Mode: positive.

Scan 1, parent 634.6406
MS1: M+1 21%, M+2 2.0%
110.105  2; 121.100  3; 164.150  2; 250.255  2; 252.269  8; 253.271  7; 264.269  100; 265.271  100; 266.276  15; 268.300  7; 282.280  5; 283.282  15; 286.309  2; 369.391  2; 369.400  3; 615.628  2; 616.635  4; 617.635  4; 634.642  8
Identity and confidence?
Best ion formula, uncertain: C42H82NO2+. What was isolated is the M+2 isotope of that ion. Retention time: 692 s. Collision energy 15.

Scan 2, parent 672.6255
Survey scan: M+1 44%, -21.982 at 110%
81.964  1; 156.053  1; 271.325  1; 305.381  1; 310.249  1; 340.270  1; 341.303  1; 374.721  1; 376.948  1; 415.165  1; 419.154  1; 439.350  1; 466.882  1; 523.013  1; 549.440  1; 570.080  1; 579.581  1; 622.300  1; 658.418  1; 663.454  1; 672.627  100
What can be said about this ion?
Composition C42H83NNaO3+; not identified further. This ion alone may not settle the call. Retention time: 694 s. Collision energy 15.

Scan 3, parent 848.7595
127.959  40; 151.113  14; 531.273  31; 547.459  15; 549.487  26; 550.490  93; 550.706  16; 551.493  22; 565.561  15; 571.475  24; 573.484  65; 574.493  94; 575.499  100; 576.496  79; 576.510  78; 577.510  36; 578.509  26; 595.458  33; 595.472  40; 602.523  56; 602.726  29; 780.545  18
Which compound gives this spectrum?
Best ion formula, uncertain: C53H100NO6+. What was isolated is the M+2 isotope of that ion. Confidence 0.78. The spectrum may be mixed. Retention time: 700 s. Collision energy 15.

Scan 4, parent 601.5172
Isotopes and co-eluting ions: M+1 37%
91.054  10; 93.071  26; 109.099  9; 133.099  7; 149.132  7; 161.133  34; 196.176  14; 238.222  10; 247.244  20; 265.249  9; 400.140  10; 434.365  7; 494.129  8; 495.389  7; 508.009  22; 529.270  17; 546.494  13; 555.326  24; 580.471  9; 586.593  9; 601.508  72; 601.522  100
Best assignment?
Best ion formula, uncertain: C39H69O4+. Retention time: 727 s. Collision energy 15.

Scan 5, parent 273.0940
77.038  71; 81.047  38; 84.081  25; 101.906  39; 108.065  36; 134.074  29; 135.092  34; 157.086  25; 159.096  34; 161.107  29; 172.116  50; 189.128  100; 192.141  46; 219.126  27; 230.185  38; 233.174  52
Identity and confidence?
Unknown. The spectrum may be mixed. Retention time: 737 s. Collision energy 15.

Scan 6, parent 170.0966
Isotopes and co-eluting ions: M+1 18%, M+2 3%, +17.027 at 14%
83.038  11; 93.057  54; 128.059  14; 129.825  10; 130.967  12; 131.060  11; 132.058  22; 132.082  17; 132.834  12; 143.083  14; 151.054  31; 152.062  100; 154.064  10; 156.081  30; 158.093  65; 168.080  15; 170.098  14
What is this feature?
Composition C12H12N+; not identified further. Retention time: 759 s. Collision energy 15.

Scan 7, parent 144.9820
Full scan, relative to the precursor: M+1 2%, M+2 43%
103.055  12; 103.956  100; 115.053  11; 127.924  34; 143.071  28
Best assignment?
Likely inorganic or metal-containing ion. A better scan would help confirm this. Confidence 0.78. Retention time: 793 s. Collision energy 15.

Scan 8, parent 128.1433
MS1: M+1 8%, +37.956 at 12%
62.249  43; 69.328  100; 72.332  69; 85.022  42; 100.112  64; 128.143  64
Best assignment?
Composition C8H18N+; not identified further. A better scan would help confirm this. Some main peaks are unassigned, so the spectrum may be mixed. Retention time: 796 s. Collision energy 15.

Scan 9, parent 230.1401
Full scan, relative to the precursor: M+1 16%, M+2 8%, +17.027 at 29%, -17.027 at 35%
66.034  25 "C4H4N+"; 73.998  26; 77.038  25 "C6H5+"; 89.042  22; 109.075  30 "C6H9N2+"; 133.039  49; 134.083  36; 143.073  24; 144.080  19 "C10H10N+ (C2H6N4 lost)"; 146.082  21; 148.086  74 "C8H10N3+ (C4H6N2 lost)"; 148.089  41; 158.094  19; 159.072  23; 171.102  19; 172.087  41 "C10H10N3+ (C2H6N2 lost)"; 173.109  22 "C11H13N2+ (CH3N3 lost)"; 174.103  35 "C10H12N3+ (C2H4N2 lost)"; 188.119  20 "C11H14N3+ (CH2N2 lost)"; 189.112  34; 200.142  29; 230.141  100 "C12H16N5+ (precursor)"
Best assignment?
Best ion formula, uncertain: C12H16N5+. This spectrum alone may not be enough to confirm it. Confidence 0.82. Retention time: 799 s. Collision energy 15.

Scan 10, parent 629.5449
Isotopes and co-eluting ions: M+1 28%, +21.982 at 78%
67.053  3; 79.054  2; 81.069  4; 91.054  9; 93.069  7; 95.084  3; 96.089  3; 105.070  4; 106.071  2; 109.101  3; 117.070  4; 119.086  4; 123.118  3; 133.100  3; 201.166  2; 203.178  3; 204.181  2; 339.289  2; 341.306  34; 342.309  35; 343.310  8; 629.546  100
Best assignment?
Unassigned. Retention time: 805 s. Collision energy 15.

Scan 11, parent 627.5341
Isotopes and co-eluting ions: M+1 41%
67.054  3 "C5H7+"; 79.054  3; 81.070  4 "C6H9+"; 91.054  10 "C7H7+"; 93.070  3 "C7H9+"; 95.086  5 "C7H11+"; 105.070  6 "C8H9+"; 107.085  3 "C8H11+"; 109.101  5 "C8H13+"; 117.070  3 "C9H9+"; 119.085  5 "C9H11+"; 129.069  3; 131.085  6 "C10H11+"; 133.101  6 "C10H13+"; 145.101  3; 171.116  3; 203.180  6 "C15H23+"; 269.227  2; 341.305  73 "C21H41O3+"; 342.309  20; 395.314  4 "C24H43O4+"; 627.534  100 "C41H71O4+ (precursor)"
What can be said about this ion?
Best ion formula, uncertain: C41H71O4+. Retention time: 807 s. Collision energy 15.

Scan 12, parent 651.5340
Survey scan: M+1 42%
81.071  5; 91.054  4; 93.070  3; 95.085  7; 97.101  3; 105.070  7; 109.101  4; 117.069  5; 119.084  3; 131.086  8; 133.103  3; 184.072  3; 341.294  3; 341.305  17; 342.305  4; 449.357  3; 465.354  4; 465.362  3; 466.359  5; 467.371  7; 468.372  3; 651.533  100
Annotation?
Unassigned. Retention time: 808 s. Collision energy 15.

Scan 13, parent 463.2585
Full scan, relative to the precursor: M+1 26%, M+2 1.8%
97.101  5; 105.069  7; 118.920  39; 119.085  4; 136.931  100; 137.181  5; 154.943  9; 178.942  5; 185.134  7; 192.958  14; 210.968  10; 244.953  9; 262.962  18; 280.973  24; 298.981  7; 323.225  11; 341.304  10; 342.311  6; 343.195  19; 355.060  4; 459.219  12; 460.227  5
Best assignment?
Likely multiply charged ion. This ion alone may not settle the call. Confidence 0.90. Retention time: 813 s. Collision energy 15.

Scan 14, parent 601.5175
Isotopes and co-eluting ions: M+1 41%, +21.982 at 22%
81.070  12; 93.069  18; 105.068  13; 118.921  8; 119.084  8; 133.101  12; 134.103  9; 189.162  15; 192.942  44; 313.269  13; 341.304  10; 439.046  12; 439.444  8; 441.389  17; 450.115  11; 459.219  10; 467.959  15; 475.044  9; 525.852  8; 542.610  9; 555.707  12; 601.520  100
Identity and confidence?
Unassigned. Retention time: 817 s. Collision energy 15.

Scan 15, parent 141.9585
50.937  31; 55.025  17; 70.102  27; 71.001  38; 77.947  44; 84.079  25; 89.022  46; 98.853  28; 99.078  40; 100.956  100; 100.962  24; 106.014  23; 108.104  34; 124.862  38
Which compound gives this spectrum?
No annotation. Retention time: 827 s. Collision energy 15.

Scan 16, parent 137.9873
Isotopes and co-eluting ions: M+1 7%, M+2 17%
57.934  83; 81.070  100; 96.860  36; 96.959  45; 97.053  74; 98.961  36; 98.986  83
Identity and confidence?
Likely inorganic or metal-containing ion. A better scan would help confirm this. Confidence 0.78. Retention time: 833 s. Collision energy 15.

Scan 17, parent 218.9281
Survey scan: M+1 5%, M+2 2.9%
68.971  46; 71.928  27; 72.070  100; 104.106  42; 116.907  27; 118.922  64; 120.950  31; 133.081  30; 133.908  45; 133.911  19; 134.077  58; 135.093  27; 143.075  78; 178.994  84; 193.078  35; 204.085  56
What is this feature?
Precursor loses H3PO4 to 120.950. Retention time: 870 s. Collision energy 15.

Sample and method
Mass spectrometer: Waters SYNAPT G2-S
